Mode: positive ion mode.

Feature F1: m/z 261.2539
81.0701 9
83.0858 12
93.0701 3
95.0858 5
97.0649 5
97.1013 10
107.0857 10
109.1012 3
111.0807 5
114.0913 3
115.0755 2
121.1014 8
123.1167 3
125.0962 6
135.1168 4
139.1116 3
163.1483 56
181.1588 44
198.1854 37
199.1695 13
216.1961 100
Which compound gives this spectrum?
Best ion formula, uncertain: C14H33N2O2+. (p = 0.53). tR 397 s.
Peak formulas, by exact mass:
m/z 81.0701 C6H9+
m/z 83.0858 C6H11+
m/z 95.0858 C7H11+
m/z 97.0649 C6H9O+
m/z 97.1013 C7H13+
m/z 107.0857 C8H11+
m/z 111.0807 C7H11O+
m/z 121.1014 C9H13+
m/z 125.0962 C8H13O+
m/z 198.1854 C12H24NO+ loss of C2H9NO
m/z 216.1961 C12H26NO2+ loss of C2H7N

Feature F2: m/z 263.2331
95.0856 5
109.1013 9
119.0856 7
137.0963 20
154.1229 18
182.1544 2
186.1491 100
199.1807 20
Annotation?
Formula candidates: C13H31N2O3+, score 0.58. Assuming C13H31N2O3+: fragments: 199.1807 C11H23N2O+, 186.1491 C10H20NO2+, 137.0963 C9H13O+, 119.0856 C9H11+, 109.1013 C8H13+, 95.0856 C7H11+. tR 340 s.

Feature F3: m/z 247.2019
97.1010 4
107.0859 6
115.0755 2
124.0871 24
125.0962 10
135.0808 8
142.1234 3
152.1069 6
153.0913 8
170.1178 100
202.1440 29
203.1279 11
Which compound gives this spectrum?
Best ion formula, uncertain: C12H27N2O3+. (p = 0.63). tR 329 s.
Peak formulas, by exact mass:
m/z 97.1010 C7H13+
m/z 107.0859 C8H11+
m/z 125.0962 C8H13O+
m/z 135.0808 C9H11O+
m/z 152.1069 C9H14NO+ loss of C3H13NO2
m/z 170.1178 C9H16NO2+ loss of C3H11NO
m/z 202.1440 C10H20NO3+ loss of C2H7N

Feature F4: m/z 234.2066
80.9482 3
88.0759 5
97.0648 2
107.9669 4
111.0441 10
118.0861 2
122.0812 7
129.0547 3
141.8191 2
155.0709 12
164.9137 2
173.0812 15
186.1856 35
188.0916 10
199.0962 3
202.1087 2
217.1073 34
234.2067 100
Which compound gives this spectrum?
[M+H]+ of C12H27NO3; best candidate, uncertain: N,N-bis(2-hydroxyethyl)octan-1-amine oxide, CCCCCCCC[N+]([O-])(CCO)CCO. tR 326 s.

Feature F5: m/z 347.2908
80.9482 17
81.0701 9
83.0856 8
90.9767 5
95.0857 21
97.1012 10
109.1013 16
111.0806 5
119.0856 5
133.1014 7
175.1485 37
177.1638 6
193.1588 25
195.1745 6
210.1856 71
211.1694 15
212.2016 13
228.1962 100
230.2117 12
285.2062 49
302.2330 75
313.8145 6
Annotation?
Mass differences fit C2H7N to 302.2330. By mass alone: 133.1014 C10H13+, 119.0856 C9H11+, 111.0806 C7H11O+, 109.1013 C8H13+, 97.1012 C7H13+, 95.0857 C7H11+, 83.0856 C6H11+, 81.0701 C6H9+. Formula candidates: C18H39N2O4+, score 0.13. tR 448 s.

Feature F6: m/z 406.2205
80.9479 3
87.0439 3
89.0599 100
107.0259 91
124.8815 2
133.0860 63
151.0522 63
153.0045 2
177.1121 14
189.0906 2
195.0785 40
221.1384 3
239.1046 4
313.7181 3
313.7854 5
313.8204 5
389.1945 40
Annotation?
[M+NH4]+ of C16H33ClO8; best candidate, uncertain: OCCOCCOCCOCCOCCOCCOCCOCCCl. (p = 0.68). tR 295 s.
Possible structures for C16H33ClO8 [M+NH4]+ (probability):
OCCOCCOCCOCCOCCOCCOCCOCCCl: 68%
not listed: 32%
Peak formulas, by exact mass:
m/z 89.0599 C4H9O2+
m/z 107.0259 C4H8ClO+
m/z 133.0860 C6H13O3+
m/z 151.0522 C6H12ClO2+
m/z 177.1121 C8H17O4+
m/z 195.0785 C8H16ClO3+
m/z 389.1945 C16H34ClO8+ loss of NH3

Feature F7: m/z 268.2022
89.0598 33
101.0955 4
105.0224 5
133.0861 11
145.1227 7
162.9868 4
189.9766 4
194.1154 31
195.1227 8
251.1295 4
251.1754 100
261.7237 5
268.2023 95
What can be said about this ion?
Best ion formula, uncertain: C14H26N3O2+. (p = 0.63). tR 330 s.
Peak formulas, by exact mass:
m/z 101.0955 C6H13O+
m/z 145.1227 C8H17O2+
m/z 251.1754 C14H23N2O2+ loss of NH3
m/z 268.2023 precursor

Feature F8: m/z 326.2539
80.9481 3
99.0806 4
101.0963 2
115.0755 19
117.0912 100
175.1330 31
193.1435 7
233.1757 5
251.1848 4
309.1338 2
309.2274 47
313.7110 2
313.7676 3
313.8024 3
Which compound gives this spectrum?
[M+NH4]+ of C15H32O6; a weak lead is PPG (5), CC(O)COC(C)COC(C)COC(C)COC(C)CO or something close to it. (p = 0.57). tR 318 s.
Possible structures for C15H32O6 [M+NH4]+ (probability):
PPG (5), CC(O)COC(C)COC(C)COC(C)COC(C)CO: 33%
OCCCOCCCOCCCOCCCOCCCO: 22%
CC(O)COCC(C)OCC(C)OCC(C)OCC(C)O (in silico): 6%
CC(O)COC(C)COCC(C)OCC(C)OCC(C)O: 4%
CC(O)COCC(C)OC(C)COCC(C)OC(C)CO: 3%
not listed: 32%
Peak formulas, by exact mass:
m/z 115.0755 C6H11O2+
m/z 117.0912 C6H13O2+
m/z 175.1330 C9H19O3+
m/z 193.1435 C9H21O4+
m/z 233.1757 C12H25O4+ loss of C3H11NO2
m/z 251.1848 C12H27O5+ loss of C3H9NO
m/z 309.2274 C15H33O6+ loss of NH3

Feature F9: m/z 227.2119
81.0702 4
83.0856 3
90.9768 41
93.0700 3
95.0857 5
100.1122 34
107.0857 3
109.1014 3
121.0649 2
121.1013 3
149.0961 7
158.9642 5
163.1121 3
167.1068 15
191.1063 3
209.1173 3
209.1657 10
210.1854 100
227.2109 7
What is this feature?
Best ion formula, uncertain: C13H27N2O+. (p = 0.79). tR 350 s.
Peak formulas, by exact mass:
m/z 81.0702 C6H9+
m/z 95.0857 C7H11+
m/z 100.1122 C6H14N+
m/z 210.1854 C13H24NO+ loss of NH3
m/z 227.2109 precursor

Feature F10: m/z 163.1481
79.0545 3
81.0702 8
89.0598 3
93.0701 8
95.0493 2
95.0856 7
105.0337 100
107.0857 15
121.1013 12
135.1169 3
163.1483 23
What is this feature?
Best ion formula, uncertain: C12H19+. Much of the strong signal is not assigned to this ion. tR 434 s.

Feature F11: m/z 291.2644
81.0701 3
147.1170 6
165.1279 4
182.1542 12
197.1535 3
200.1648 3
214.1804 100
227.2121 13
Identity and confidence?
Formula candidates: C15H35N2O3+, score 0.32. tR 452 s.

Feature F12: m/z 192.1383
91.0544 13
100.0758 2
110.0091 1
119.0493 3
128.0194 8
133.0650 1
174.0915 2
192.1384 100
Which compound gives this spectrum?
[M+H]+ of C12H17NO; best candidate, uncertain: DEET, CCN(CC)C(=O)c1cccc(C)c1. (p = 0.61). tR 435 s.
Possible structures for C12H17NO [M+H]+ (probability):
DEET, CCN(CC)C(=O)c1cccc(C)c1: 61%
N,N-diethyl-2-methylbenzamide, CCN(CC)C(=O)c1ccccc1C: 3%
not listed: 36%
Peak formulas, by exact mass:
m/z 91.0544 C7H7+
m/z 100.0758 C5H10NO+ loss of C7H8
m/z 119.0493 C8H7O+ loss of C4H11N
m/z 133.0650 C9H9O+ loss of C3H9N
m/z 192.1384 precursor

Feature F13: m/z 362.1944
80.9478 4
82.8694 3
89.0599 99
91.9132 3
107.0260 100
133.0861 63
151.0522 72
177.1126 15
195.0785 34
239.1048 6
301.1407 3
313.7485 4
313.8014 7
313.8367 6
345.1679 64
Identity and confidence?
[M+NH4]+ of C14H29ClO7; best candidate, uncertain: OCCOCCOCCOCCOCCOCCOCCCl. (p = 0.63). tR 277 s.
Possible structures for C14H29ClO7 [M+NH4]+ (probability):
OCCOCCOCCOCCOCCOCCOCCCl: 63%
not listed: 37%
Peak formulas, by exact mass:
m/z 89.0599 C4H9O2+
m/z 107.0260 C4H8ClO+
m/z 133.0861 C6H13O3+
m/z 151.0522 C6H12ClO2+
m/z 177.1126 C8H17O4+
m/z 195.0785 C8H16ClO3+
m/z 345.1679 C14H30ClO7+ loss of NH3

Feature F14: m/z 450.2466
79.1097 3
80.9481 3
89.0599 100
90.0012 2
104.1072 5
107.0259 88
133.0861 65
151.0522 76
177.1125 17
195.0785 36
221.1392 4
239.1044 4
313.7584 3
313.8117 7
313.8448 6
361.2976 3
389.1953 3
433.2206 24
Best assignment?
[M+NH4]+ of C18H37ClO9, probably OCCOCCOCCOCCOCCOCCOCCOCCOCCCl. (p = 0.77). tR 307 s.
Possible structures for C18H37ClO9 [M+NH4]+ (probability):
OCCOCCOCCOCCOCCOCCOCCOCCOCCCl: 77%
not listed: 23%
Peak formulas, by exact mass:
m/z 89.0599 C4H9O2+ from *CCOCCO
m/z 107.0259 C4H8ClO+ from *CCOCCCl
m/z 133.0861 C6H13O3+ from *CCOCCOCCO
m/z 151.0522 C6H12ClO2+ from *CCOCCOCCCl
m/z 177.1125 C8H17O4+ from *CCOCCOCCOCCO
m/z 195.0785 C8H16ClO3+ from *CCOCCOCCOCCCl
m/z 433.2206 C18H38ClO9+ loss of NH3

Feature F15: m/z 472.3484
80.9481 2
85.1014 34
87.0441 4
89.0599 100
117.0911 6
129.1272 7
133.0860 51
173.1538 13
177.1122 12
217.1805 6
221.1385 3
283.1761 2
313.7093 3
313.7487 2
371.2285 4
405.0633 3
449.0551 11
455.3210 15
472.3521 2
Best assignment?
[M+NH4]+ of C22H46O9; best candidate, uncertain: CCCCCCOCCOCCOCCOCCOCCOCCOCCOCCO. (p = 0.58). tR 480 s.
Possible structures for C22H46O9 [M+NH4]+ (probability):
CCCCCCOCCOCCOCCOCCOCCOCCOCCOCCO: 58%
CCC(C)CCOCCOCCOCCOCCOCCOCCOCCOCCO: 8%
not listed: 34%
Peak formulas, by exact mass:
m/z 85.1014 C6H13+
m/z 89.0599 C4H9O2+
m/z 117.0911 C6H13O2+
m/z 129.1272 C8H17O+
m/z 133.0860 C6H13O3+
m/z 173.1538 C10H21O2+
m/z 177.1122 C8H17O4+
m/z 217.1805 C12H25O3+
m/z 455.3210 C22H47O9+ loss of NH3
m/z 472.3521 precursor

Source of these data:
Source given for the study: Ocean Environmental Samples
Mass spectrometer: Q Exactive
Study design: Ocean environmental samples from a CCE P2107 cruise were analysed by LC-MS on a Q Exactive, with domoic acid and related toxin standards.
Setting: ocean, CCE P2107 cruise
Method: Q Exactive
Project: 220420 CCEP2107JA EnvMetabOrbi
Keywords: Ocean
